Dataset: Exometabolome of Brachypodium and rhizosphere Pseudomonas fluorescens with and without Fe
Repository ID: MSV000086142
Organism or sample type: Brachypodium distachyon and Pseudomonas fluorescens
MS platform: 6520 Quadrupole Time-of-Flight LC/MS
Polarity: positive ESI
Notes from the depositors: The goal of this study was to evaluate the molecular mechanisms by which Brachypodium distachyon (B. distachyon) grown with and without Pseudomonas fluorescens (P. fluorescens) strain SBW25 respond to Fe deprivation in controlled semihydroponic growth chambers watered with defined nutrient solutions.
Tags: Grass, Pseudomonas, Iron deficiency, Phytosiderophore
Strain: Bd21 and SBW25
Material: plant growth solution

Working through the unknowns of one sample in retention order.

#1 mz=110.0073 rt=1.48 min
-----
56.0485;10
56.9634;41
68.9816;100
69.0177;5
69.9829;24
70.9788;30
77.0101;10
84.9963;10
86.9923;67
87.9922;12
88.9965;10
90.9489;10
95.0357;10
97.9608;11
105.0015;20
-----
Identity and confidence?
Probably not a sample metabolite as such: magnesium adduct ion, MgC3H4NO2+. This scan alone may not settle the call. (p = 0.68)

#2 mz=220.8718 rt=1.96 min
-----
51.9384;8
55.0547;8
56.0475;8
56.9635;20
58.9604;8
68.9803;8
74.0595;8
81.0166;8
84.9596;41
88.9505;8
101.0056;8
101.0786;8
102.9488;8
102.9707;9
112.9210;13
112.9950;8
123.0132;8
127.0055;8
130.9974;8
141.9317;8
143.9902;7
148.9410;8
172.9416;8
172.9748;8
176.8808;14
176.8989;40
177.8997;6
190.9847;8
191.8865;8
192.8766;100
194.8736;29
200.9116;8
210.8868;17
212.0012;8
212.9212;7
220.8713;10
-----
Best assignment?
Neutral losses: CO to 192.8766.

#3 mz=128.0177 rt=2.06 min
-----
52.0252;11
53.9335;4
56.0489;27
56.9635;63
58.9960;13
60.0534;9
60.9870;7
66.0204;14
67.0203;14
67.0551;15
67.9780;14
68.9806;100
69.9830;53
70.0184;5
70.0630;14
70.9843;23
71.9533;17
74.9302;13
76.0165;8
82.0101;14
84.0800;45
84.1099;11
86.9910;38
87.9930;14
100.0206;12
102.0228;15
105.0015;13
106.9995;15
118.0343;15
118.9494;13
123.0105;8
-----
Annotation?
By mass alone: 56.0489 C3H6N+.

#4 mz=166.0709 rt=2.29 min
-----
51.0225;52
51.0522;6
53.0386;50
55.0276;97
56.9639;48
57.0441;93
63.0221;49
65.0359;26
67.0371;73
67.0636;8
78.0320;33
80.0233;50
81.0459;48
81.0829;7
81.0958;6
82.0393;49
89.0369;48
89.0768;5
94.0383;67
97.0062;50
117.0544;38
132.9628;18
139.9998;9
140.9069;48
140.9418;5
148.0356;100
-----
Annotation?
Likely formula C6H7N5O ([M+H]+, ion C6H8N5O+).

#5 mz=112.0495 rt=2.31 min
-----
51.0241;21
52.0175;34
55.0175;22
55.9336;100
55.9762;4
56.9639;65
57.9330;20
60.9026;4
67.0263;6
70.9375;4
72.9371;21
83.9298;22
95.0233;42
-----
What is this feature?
Likely formula C4H5N3O ([M+H]+, ion C4H6N3O+). Some main peaks are unassigned, so the spectrum may be mixed.

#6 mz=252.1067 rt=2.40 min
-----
55.0174;11 (C3H3O+)
56.9641;39
65.0368;6
69.0305;10
71.9538;11
73.0277;30 (C3H5O2+)
91.0534;8 (C7H7+)
92.0227;17 (C4H2N3+)
94.0394;22 (C4H4N3+)
98.9731;8
104.0479;10 (C7H6N+)
119.0338;48 (C5H3N4+)
120.0352;7
124.9360;8
126.0970;5
131.0993;10
131.9881;11
136.0598;100 (C5H6N5+)
136.1024;5
137.0421;8
137.0631;11
137.1246;5
138.9559;11
162.1008;10 (C9H12N3+)
178.8975;10
180.9622;7
181.9174;9
183.0275;14
187.0270;10
192.8538;21
199.9960;10
208.0822;10
228.8752;10
-----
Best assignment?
Likely formula C10H13N5O3 ([M+H]+, ion C10H14N5O3+). Class: Imidazopyrimidines. (p = 0.89).
Possible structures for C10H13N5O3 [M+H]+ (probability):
- cordycepin, Nc1ncnc2c1ncn2C1OC(CO)CC1O (0.06)
- 5'-deoxyadenosine, CC1OC(n2cnc3c(N)ncnc32)C(O)C1O (0.05)
- none of these (0.89)

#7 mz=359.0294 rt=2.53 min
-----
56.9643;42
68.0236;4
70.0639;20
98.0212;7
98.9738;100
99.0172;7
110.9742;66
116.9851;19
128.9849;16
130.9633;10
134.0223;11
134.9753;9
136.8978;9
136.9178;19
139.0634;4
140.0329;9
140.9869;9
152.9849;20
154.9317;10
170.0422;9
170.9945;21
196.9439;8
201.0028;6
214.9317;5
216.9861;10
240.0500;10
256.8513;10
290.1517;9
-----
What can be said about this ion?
By mass alone: 140.0329 C6H6NO3+, 99.0172 C3H3N2O2+, 70.0639 C4H8N+. Possible markers: 70.0639 (proline immonium).

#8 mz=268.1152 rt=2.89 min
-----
55.0540;15 (C4H7+)
56.0490;15 (C3H6N+)
57.0331;15 (C3H5O+)
77.0376;15 (C6H5+)
78.0431;16
84.0402;8
93.0703;15
103.0524;14 (C8H7+)
109.0303;16
120.0807;15 (C8H10N+)
121.0632;100 (C8H9O+)
121.0936;5
122.0669;14
137.0558;15
139.0487;15
150.9104;5
153.0544;15 (C8H9O3+)
170.9384;15
180.0087;11
197.0667;15 (C9H11NO4+•)
202.0082;15
203.1480;16
206.7910;4
207.1108;5
216.8727;15
239.0894;8 (C12H15O5+)
241.9916;10
250.8807;15
-----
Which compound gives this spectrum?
Likely formula C13H17NO5 ([M+H]+, ion C13H18NO5+). (p = 0.79)
